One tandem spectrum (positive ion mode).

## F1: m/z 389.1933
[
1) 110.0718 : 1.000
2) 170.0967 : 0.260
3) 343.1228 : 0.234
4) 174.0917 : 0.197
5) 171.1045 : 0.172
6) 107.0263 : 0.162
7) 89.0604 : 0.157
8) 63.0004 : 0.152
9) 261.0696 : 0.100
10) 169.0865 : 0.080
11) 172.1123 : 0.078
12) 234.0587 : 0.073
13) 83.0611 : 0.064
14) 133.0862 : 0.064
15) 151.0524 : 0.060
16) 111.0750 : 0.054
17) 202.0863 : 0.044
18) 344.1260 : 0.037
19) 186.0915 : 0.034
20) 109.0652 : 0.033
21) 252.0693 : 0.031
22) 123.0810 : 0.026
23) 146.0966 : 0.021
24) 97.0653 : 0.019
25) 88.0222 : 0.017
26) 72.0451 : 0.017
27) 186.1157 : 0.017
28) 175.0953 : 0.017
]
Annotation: Best ion formula, uncertain: C16H34ClO8+. Another ion of the same compound would help confirm this. Eluted at 551 s.

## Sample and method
Source given for the study: environmental samples
Material: fracking fluid
Method: amino acid targeted analysis
Dataset: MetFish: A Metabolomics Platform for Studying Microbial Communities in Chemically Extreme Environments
